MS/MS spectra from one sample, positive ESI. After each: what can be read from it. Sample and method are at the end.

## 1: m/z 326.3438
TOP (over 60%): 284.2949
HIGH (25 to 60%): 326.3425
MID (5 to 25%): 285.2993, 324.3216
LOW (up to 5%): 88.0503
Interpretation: Ion formula C21H44NO+; adduct and structure open. A better scan would help confirm this. (p = 0.93). Retention time: 8.4 min.
Peaks:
284.2949 = C18H38NO+
326.3425 = precursor
Candidates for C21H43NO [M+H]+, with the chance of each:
0.12 N-propyloctadecanamide, CCCCCCCCCCCCCCCCCC(=O)NCCC
0.88 something else

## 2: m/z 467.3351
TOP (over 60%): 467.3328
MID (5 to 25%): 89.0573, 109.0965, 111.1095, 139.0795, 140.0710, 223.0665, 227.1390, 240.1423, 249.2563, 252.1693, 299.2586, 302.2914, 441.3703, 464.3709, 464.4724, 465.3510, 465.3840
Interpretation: Ion formula probably C25H48NaO6+. This ion alone may not settle the call. Retention time: 8.5 min.

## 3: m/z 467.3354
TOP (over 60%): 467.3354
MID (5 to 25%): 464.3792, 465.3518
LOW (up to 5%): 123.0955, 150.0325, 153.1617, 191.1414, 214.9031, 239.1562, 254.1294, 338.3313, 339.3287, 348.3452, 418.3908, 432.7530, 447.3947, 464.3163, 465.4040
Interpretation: Ion formula probably C25H48NaO6+. This ion alone may not settle the call. Retention time: 8.5 min.

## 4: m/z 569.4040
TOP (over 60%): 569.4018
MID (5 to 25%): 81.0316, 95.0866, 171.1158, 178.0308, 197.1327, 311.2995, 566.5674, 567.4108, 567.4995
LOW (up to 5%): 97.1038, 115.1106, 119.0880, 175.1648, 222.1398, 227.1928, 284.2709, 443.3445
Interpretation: Ion formula probably C30H58NaO8+. A better scan would help confirm this. Retention time: 8.5 min.

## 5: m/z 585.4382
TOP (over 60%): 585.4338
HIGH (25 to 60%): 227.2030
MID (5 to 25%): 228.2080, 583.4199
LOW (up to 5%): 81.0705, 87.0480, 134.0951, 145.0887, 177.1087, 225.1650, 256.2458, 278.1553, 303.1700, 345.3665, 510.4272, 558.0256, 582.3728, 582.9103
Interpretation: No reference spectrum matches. No confident formula. Small ions: 81.0705 C6H9+. Retention time: 8.5 min.

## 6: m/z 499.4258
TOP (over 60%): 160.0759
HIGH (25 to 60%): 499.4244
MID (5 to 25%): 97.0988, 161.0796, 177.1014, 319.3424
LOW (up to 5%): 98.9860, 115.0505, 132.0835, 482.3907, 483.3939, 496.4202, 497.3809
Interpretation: [M+H]+ of C32H54N2O2; probably N-behenoyl-5-hydroxytryptamide, CCCCCCCCCCCCCCCCCCCCCC(=O)NCCc1c[nH]c2ccc(O)cc12 or a near isomer. Likely class: Indoles and derivatives. A better scan would help confirm this. (p = 0.70). Retention time: 8.6 min.
Peaks:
160.0759 = C10H10NO+
177.1014 = C10H13N2O+
499.4244 = precursor
Candidates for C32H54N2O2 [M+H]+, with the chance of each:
0.38 N-behenoyl-5-hydroxytryptamide, CCCCCCCCCCCCCCCCCCCCCC(=O)NCCc1c[nH]c2ccc(O)cc12
0.62 something else

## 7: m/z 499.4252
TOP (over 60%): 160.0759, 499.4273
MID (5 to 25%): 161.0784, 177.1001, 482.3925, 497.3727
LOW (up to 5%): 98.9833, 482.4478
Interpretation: [M+H]+ of C32H54N2O2; probably N-behenoyl-5-hydroxytryptamide, CCCCCCCCCCCCCCCCCCCCCC(=O)NCCc1c[nH]c2ccc(O)cc12 or a near isomer. Likely class: Indoles and derivatives. A better scan would help confirm this. (p = 0.70). Retention time: 8.6 min.
Peaks:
160.0759 = C10H10NO+
499.4273 = precursor
Candidates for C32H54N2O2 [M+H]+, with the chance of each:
0.38 N-behenoyl-5-hydroxytryptamide, CCCCCCCCCCCCCCCCCCCCCC(=O)NCCc1c[nH]c2ccc(O)cc12
0.03 CCCCCCCCCCCCCCCCCCCCCC(=O)NCCc1c[nH]c2cccc(O)c12 (in silico)
0.59 something else

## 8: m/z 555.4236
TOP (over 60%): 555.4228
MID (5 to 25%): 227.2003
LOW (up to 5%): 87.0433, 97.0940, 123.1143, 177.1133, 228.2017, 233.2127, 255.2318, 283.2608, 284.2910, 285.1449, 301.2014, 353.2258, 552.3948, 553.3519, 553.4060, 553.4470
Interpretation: Ion formula probably C30H60NaO7+. (p = 0.57). Retention time: 8.7 min.
Peaks:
87.0433 = C4H7O2+
227.2003 = C14H27O2+
255.2318 = C16H31O2+
301.2014 = C16H29O5+
555.4228 = precursor

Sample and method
Sample origin: Homo sapiens
Instrument: maXis impact HD
Material: stool (fecal swab)
Method: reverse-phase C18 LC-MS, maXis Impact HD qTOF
Extract: 90% ethanol-water
Study: American Gut Phase 1 - Metabolomics
Tags: human, stool, fecal, metabolome
